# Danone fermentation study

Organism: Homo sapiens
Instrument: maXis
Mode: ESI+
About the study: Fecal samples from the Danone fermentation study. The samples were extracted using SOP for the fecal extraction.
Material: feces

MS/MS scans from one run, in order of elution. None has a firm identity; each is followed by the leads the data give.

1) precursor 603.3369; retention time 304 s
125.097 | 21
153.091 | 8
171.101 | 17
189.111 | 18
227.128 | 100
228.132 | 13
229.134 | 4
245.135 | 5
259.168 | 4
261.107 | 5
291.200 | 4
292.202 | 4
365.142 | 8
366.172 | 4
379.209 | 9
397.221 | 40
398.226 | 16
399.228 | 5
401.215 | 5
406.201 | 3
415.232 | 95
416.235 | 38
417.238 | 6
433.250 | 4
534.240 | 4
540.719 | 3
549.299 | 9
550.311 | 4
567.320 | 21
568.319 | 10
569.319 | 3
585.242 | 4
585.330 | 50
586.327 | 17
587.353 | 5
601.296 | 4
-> Tentative composition C30H51O12+.
Annotated peaks: m/z 153.091 C9H13O2+; m/z 171.101 C9H15O3+; m/z 189.111 C9H17O4+; m/z 227.128 C12H19O4+; m/z 365.142 C15H25O10+; m/z 397.221 C21H33O7+; m/z 415.232 C21H35O8+ (C9H16O4 lost)

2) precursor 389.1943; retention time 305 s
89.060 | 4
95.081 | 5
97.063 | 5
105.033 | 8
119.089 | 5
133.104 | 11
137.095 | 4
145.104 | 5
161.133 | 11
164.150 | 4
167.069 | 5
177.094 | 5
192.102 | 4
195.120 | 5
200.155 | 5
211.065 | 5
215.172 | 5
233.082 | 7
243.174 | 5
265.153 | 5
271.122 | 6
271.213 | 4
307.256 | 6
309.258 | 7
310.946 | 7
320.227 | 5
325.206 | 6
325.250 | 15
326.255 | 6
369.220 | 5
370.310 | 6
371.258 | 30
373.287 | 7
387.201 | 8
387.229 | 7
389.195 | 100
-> Tentative composition C20H30NaO6+. A better scan would help confirm this.

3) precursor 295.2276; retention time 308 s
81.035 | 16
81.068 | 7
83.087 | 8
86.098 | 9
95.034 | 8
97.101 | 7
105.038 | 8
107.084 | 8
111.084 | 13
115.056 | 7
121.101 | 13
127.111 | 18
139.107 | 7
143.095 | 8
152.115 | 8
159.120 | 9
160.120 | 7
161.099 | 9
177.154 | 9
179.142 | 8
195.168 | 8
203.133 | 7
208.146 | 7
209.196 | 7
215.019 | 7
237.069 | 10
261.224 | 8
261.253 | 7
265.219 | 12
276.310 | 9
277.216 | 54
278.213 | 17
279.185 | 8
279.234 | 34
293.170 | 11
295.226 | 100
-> Neutral losses: H2O to 277.216. By mass alone: 121.101 C9H13+, 97.101 C7H13+, 95.034 C3H3N4+.

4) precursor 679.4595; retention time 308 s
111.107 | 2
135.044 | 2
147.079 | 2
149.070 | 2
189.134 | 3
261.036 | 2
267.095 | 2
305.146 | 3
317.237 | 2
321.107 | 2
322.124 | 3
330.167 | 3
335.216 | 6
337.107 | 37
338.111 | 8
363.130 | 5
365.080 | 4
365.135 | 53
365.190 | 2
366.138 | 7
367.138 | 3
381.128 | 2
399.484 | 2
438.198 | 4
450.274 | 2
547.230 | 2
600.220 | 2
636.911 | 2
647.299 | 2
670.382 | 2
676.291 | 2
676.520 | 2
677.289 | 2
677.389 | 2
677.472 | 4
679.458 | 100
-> Tentative composition C33H68NaO12+. Another ion of the same compound would help confirm this.

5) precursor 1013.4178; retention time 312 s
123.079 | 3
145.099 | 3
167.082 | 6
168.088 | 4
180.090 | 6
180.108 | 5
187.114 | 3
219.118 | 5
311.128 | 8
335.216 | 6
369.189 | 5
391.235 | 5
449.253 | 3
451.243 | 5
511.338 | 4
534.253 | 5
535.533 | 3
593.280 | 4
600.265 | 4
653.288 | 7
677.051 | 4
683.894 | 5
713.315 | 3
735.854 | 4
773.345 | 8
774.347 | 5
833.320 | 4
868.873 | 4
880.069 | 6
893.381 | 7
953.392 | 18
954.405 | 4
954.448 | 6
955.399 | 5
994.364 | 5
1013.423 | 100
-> Tentative composition C46H70NaO23+. A better scan would help confirm this. (p = 0.81).
Annotated peaks: m/z 123.079 C6H12NaO+; m/z 219.118 C17H15+; m/z 311.128 C19H19O4+; m/z 449.253 C25H37O7+; m/z 511.338 C30H48NaO5+; m/z 653.288 C25H49O19+; m/z 713.315 C36H50NaO13+; m/z 773.345 C33H57O20+; m/z 833.320 C39H54NaO18+ (C7H16O5 lost); m/z 1013.423 precursor

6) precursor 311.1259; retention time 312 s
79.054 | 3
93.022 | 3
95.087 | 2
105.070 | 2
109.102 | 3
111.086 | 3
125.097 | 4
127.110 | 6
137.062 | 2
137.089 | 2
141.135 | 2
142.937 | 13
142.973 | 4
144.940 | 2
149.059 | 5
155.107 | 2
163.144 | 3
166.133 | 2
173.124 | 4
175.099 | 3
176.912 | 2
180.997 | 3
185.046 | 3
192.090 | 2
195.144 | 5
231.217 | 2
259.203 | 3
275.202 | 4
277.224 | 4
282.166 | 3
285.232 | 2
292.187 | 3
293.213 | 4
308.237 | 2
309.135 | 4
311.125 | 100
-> By mass alone: 166.133 C9H16N3+, 163.144 C7H19N2O2+, 155.107 C9H15O2+, 109.102 C8H13+, 105.070 C8H9+, 79.054 C6H7+.

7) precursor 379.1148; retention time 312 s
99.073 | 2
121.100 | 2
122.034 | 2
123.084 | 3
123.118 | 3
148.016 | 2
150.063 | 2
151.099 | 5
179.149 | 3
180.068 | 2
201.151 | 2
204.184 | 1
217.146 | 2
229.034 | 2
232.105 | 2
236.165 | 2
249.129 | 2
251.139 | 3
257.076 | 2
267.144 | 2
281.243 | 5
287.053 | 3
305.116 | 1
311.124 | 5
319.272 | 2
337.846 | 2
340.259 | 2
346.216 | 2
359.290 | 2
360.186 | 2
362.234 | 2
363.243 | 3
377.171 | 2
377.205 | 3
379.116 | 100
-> Tentative composition C20H20NaO6+.

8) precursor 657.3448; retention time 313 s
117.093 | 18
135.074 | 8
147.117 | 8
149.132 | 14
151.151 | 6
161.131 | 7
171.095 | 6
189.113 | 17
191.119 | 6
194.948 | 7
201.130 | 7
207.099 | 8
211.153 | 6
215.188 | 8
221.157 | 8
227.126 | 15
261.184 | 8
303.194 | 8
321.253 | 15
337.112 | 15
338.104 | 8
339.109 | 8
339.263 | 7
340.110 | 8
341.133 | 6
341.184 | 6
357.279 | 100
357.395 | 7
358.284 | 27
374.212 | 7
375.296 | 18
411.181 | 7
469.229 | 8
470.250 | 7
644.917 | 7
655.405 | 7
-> Tentative composition C33H53O13+. A better scan would help confirm this. (p = 0.81).
Annotated peaks: m/z 147.117 C11H15+; m/z 149.132 C11H17+; m/z 189.113 C9H17O4+; m/z 261.184 C17H25O2+; m/z 337.112 C13H21O10+; m/z 339.109 C16H19O8+; m/z 341.133 C27H17+; m/z 357.279 C24H37O2+; m/z 469.229 C20H37O12+ (C13H16O lost)

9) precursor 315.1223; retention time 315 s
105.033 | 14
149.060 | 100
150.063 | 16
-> Tentatively Diethylene glycol dibenzoate, O=C(OCCOCCOC(=O)c1ccccc1)c1ccccc1 (C18H18O5, [M+H]+). (p = 0.62).
Annotated peaks: m/z 105.033 C7H5O+; m/z 149.060 C9H9O2+ (C9H10O3 lost)
Ranked candidates for C18H18O5 [M+H]+: 0.62 Diethylene glycol dibenzoate, O=C(OCCOCCOC(=O)c1ccccc1)c1ccccc1; 0.38 not listed

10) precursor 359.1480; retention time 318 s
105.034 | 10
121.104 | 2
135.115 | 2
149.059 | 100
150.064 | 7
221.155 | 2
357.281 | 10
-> Tentatively Triethylene glycol dibenzoate, O=C(OCCOCCOCCOC(=O)c1ccccc1)c1ccccc1 (C20H22O6, [M+H]+). A better scan would help confirm this. (p = 0.64).
Annotated peaks: m/z 105.034 C7H5O+; m/z 149.059 C9H9O2+
Ranked candidates for C20H22O6 [M+H]+: 0.64 Triethylene glycol dibenzoate, O=C(OCCOCCOCCOC(=O)c1ccccc1)c1ccccc1; 0.36 not listed

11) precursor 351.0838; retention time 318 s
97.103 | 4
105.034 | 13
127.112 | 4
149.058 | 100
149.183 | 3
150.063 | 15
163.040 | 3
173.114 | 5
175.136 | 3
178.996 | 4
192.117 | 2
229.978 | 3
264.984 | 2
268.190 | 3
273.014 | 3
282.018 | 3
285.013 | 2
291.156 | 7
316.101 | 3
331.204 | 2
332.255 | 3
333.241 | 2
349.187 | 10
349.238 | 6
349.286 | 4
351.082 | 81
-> Tentative composition C18H16NaO6+. A better scan would help confirm this.

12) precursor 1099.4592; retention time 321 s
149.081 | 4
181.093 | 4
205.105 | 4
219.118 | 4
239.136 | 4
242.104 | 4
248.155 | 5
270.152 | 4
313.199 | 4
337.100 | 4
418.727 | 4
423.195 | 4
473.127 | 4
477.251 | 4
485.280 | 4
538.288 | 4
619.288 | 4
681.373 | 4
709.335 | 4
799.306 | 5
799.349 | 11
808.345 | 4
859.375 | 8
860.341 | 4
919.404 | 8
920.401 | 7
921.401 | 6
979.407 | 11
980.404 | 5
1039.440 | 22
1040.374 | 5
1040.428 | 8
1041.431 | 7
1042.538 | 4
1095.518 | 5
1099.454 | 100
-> Neutral losses: C2H4O2 to 1039.440.

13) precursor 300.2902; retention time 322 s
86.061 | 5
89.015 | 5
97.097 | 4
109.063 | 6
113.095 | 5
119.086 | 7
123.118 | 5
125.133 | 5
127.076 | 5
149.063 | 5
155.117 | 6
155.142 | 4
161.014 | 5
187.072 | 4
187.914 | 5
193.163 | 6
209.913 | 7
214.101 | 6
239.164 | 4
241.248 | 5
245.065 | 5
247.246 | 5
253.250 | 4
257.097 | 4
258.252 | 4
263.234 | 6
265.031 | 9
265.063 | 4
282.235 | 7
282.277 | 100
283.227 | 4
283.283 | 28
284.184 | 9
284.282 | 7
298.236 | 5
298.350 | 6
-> Composition C18H38NO2+; not identified further.

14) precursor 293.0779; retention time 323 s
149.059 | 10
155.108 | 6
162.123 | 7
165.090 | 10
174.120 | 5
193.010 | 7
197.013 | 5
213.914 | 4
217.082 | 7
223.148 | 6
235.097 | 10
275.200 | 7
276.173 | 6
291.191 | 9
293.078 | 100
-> Tentative composition C16H14NaO4+. A better scan would help confirm this.

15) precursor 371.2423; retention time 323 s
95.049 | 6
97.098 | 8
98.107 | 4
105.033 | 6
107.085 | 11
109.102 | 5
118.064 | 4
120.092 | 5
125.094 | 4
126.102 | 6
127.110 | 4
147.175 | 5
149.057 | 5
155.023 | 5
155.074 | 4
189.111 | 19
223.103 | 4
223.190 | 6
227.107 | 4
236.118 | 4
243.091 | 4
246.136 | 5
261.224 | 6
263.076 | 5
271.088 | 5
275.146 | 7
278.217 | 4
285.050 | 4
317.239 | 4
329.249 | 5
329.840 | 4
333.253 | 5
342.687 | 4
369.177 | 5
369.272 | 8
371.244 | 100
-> Tentative composition C20H35O6+. A better scan would help confirm this.

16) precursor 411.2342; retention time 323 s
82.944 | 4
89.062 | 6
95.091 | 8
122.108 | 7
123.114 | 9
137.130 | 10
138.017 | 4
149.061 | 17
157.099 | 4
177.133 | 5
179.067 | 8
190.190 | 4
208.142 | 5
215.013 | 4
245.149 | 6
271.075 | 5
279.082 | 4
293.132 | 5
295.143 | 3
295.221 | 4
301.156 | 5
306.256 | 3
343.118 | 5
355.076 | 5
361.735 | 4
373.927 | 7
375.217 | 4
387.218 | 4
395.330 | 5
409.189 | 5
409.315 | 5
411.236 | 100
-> Tentative composition C20H36NaO7+. Another ion of the same compound would help confirm this.
